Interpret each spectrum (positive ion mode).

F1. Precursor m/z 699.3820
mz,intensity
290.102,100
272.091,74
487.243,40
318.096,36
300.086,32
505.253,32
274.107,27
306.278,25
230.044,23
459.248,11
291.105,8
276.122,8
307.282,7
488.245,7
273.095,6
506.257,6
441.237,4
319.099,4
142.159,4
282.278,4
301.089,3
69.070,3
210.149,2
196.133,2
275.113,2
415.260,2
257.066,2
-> Formula: undetermined. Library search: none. It comes off at 459 s.

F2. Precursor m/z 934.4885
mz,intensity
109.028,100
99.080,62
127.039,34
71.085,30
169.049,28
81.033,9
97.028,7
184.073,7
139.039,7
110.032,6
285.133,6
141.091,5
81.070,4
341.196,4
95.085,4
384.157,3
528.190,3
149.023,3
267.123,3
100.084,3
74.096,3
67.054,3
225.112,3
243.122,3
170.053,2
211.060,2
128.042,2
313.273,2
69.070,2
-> Small ions: 169.049 C8H9O4+, 141.091 C8H13O2+, 139.039 C7H7O3+, 127.039 C6H7O3+, 109.028 C6H5O2+, 99.080 C6H11O+, 97.028 C5H5O2+, 81.033 C5H5O+, 71.085 C5H11+. Formula: undetermined. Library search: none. It comes off at 538 s.

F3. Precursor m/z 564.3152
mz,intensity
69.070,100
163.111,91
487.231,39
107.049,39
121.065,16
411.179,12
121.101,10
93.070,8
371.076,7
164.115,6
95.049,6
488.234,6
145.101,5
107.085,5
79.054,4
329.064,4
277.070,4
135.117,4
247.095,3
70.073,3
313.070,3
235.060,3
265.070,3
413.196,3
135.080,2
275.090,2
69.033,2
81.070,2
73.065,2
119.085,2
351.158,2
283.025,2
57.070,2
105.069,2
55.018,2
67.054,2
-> Formula candidates: C30H46NO9+ (79% of fragment height). If C30H46NO9+: peaks explained: 487.231 C27H35O8+, 163.111 C11H15O+, 145.101 C11H13+, 121.065 C8H9O+, 107.085 C8H11+, 107.049 C7H7O+, 95.049 C6H7O+, 93.070 C7H9+, 79.054 C6H7+, 69.070 C5H9+. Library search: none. It comes off at 408 s.

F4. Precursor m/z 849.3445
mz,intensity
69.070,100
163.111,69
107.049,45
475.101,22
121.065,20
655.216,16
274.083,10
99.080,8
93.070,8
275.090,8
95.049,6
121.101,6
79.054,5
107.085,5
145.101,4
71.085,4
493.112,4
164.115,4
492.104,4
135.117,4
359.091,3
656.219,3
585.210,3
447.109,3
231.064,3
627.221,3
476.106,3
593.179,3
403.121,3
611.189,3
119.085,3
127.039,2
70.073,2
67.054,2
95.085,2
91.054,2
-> Small ions: 163.111 C11H15O+, 121.065 C8H9O+, 107.085 C8H11+, 107.049 C7H7O+, 99.080 C6H11O+, 95.049 C6H7O+, 93.070 C7H9+, 79.054 C6H7+, 69.070 C5H9+. Formula: undetermined. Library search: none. It comes off at 508 s.

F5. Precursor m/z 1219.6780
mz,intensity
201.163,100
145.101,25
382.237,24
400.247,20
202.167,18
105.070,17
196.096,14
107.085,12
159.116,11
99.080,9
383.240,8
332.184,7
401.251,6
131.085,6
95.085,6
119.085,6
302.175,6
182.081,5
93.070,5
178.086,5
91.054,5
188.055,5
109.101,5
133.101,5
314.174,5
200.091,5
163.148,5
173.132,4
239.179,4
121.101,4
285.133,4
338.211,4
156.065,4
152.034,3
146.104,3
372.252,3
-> Small ions: 159.116 C12H15+, 145.101 C11H13+, 131.085 C10H11+, 119.085 C9H11+, 107.085 C8H11+, 105.070 C8H9+, 99.080 C6H11O+, 95.085 C7H11+, 93.070 C7H9+, 91.054 C7H7+. Formula: undetermined. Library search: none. It comes off at 497 s.

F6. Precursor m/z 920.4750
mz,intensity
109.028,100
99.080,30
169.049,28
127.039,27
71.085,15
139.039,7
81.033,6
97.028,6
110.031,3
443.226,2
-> Small ions: 169.049 C8H9O4+, 139.039 C7H7O3+, 127.039 C6H7O3+, 109.028 C6H5O2+, 99.080 C6H11O+, 97.028 C5H5O2+, 81.033 C5H5O+, 71.085 C5H11+. Formula: undetermined. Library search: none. It comes off at 549 s.

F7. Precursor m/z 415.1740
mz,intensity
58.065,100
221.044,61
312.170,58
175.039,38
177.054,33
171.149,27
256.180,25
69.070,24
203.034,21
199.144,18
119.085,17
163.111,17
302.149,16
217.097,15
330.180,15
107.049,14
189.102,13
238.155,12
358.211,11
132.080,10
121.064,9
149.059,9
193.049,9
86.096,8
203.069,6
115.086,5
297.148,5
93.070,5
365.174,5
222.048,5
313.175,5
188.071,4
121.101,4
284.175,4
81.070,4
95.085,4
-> The ion is C23H27O7+. This scan alone may not settle the call. It comes off at 420 s.

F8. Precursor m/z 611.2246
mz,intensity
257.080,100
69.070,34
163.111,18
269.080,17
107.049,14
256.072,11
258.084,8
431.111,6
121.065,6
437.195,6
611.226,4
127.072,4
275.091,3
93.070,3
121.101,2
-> Small ions: 163.111 C11H15O+, 121.065 C8H9O+, 107.049 C7H7O+, 69.070 C5H9+. Formula: undetermined. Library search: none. It comes off at 458 s.

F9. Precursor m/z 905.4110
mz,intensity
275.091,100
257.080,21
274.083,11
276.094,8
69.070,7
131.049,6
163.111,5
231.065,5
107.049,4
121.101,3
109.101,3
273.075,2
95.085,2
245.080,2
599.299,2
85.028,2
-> Small ions: 163.111 C11H15O+, 69.070 C5H9+. Formula: undetermined. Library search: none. It comes off at 461 s.

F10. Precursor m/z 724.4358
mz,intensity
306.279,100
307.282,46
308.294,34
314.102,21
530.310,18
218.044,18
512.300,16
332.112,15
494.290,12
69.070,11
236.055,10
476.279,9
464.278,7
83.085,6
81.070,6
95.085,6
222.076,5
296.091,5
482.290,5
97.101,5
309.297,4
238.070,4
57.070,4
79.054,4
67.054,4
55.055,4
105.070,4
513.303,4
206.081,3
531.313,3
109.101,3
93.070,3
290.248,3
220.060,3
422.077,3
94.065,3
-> Small ions: 97.101 C7H13+, 95.085 C7H11+, 83.085 C6H11+, 81.070 C6H9+, 69.070 C5H9+. Formula: undetermined. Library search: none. It comes off at 540 s.

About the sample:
Organism or sample type: Alternaria
MS platform: Q Exactive
Study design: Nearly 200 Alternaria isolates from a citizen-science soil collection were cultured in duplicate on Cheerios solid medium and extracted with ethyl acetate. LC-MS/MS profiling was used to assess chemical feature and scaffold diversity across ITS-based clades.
This injection: time: 3 weeks; material: fungal culture extract; extract: ethyl acetate; method: C18 reverse phase, positive ESI, Q Exactive
Data set: Chemical and Genetic Fungal Diversity
Repository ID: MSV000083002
